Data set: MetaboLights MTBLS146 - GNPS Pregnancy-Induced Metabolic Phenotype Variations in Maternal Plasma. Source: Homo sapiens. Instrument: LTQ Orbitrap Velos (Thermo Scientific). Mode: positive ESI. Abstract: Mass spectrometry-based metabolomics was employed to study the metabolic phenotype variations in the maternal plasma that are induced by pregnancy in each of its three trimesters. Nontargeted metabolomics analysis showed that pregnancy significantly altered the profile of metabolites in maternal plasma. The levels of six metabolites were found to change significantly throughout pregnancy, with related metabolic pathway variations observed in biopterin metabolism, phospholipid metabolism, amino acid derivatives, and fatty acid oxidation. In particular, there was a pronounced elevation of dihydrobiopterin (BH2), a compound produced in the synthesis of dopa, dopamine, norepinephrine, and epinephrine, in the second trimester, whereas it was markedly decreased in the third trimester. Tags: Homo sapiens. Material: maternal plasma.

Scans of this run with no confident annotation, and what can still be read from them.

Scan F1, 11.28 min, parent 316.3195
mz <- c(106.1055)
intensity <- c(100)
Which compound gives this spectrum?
Ion formula probably C19H42NO2+. This scan alone may not settle the call. Much of the strong signal is not assigned to this ion.

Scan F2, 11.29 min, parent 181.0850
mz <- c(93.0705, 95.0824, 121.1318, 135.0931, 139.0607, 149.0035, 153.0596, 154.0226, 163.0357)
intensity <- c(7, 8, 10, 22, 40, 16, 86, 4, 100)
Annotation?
Ion formula probably C10H13O3+. Much of the strong signal is not assigned to this ion.

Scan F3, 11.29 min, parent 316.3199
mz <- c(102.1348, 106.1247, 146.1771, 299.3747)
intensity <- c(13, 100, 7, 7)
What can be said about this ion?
Ion formula probably C19H42NO2+. This scan alone may not settle the call. Much of the strong signal is not assigned to this ion.

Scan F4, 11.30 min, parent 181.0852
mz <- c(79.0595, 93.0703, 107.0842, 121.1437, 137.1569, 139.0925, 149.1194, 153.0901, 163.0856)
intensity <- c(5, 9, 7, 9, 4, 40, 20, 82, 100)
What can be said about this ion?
Ion formula probably C10H13O3+. This scan alone may not settle the call. Much of the strong signal is not assigned to this ion.

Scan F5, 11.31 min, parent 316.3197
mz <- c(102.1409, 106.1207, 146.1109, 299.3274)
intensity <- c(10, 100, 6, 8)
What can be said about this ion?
Ion formula probably C19H42NO2+. This scan alone may not settle the call. Much of the strong signal is not assigned to this ion.

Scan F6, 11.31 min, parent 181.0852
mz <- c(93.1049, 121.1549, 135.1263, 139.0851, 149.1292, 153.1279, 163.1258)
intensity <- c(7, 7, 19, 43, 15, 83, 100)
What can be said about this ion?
Ion formula probably C10H13O3+. This scan alone may not settle the call. Much of the strong signal is not assigned to this ion.

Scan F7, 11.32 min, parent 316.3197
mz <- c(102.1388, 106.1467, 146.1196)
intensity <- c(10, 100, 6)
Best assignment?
Ion formula probably C19H42NO2+. This scan alone may not settle the call. Much of the strong signal is not assigned to this ion.

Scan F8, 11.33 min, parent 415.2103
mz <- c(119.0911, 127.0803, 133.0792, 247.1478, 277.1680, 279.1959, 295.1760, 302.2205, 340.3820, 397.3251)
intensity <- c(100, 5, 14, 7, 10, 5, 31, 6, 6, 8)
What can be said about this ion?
Ion formula probably C24H31O6+. This scan alone may not settle the call.
